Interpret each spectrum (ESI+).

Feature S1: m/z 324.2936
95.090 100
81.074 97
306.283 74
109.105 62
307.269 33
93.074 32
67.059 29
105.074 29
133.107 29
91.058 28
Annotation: Ion formula probably C20H38NO2+. A better scan would help confirm this. Much of the strong signal is not assigned to this ion. RT = 437 s

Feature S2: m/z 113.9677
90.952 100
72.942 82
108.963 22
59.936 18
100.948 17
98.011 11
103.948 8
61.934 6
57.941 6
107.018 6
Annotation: Likely inorganic or metal-containing ion. (p = 0.80). RT = 746 s

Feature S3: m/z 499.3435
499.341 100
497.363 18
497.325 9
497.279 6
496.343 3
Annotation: Ion formula probably C29H48NaO5+. A better scan would help confirm this. RT = 485 s

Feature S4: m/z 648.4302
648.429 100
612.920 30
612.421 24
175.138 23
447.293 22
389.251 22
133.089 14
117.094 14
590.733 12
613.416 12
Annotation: Ion formula probably C33H62NO11+. The call may need more than this one scan. RT = 515 s

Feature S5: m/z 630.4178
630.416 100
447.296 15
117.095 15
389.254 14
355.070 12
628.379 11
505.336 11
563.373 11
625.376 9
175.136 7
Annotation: Likely siloxane background ion. A better scan would help confirm this. (p = 0.93). RT = 540 s

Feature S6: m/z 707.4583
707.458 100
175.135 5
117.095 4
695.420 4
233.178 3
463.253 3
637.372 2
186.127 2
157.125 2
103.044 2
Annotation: Ion formula probably C34H68NaO13+. A better scan would help confirm this. (p = 0.66). RT = 489 s.
Annotated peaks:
- 707.458 precursor
- 463.253 C20H40NaO10+

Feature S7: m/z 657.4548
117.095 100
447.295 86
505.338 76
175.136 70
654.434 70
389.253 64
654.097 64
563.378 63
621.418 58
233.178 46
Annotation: Ion formula probably C34H66NaO10+. The call may need more than this one scan. Much of the strong signal is not assigned to this ion. RT = 574 s

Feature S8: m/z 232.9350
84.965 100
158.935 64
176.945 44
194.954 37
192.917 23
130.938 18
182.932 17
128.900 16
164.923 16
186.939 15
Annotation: Likely inorganic or metal-containing ion. (p = 0.80). RT = 751 s

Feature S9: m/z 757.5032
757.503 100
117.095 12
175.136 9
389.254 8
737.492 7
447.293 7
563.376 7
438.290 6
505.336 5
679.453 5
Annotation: Losses from the precursor: C6H6 to 679.453. RT = 541 s

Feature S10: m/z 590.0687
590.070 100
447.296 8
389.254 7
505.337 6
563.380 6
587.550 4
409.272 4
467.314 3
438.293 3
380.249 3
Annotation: Likely inorganic or metal-containing ion. A better scan would help confirm this. (p = 0.78). RT = 604 s

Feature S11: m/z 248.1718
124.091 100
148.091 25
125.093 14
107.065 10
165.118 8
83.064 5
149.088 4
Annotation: Ion formula probably C12H19N6+. What was isolated is the M+1 isotope of that ion. RT = 734 s

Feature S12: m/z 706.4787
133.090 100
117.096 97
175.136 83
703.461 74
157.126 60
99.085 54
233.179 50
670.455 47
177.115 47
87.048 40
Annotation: Ion formula probably C36H68NO12+. The call may need more than this one scan. RT = 540 s

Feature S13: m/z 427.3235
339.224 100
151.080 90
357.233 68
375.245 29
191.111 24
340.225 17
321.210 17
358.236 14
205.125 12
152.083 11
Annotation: Ion formula probably C28H43O3+. Much of the strong signal is not assigned to this ion. RT = 434 s

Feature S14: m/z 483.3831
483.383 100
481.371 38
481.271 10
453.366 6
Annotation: Ion formula probably C30H52NaO3+. A better scan would help confirm this. RT = 490 s

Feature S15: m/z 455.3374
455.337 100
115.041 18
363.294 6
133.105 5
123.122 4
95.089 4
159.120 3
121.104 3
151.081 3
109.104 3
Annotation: Ion formula probably C24H48NaO6+. A better scan would help confirm this. RT = 439 s

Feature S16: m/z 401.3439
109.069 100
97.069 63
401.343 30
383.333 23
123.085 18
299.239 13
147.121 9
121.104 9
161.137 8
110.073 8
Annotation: C27H45O2+; most likely C27H44O2 as [M+H]+. No structure assigned. Much of the strong signal is not assigned to this ion. RT = 491 s

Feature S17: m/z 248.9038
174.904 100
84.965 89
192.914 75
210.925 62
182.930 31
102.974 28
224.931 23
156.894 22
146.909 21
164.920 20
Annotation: Likely inorganic or metal-containing ion. (p = 0.80). RT = 746 s

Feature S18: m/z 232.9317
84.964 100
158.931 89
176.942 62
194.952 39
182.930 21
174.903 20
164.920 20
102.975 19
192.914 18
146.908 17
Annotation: Likely inorganic or metal-containing ion. (p = 0.80). RT = 749 s

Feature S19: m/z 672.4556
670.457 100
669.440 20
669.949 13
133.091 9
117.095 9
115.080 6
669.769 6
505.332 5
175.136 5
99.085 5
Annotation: Ion formula probably C32H66NO13+. The call may need more than this one scan. Much of the strong signal is not assigned to this ion. RT = 534 s

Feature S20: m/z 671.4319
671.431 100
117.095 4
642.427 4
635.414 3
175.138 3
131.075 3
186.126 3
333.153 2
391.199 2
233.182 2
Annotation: Losses from the precursor: 2 H2O to 635.414. RT = 462 s

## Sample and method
Organism: Mus musculus
MS platform: impact
Latitude and longitude as deposited: 32.84 N, 117.26 W
Time: day 21 post-infection
Extract: 50% methanol
Method: LC-MS C18 positive ESI, maXis Impact
Material: feces
Treatment: uninfected control
Health: healthy
Infection phase: post
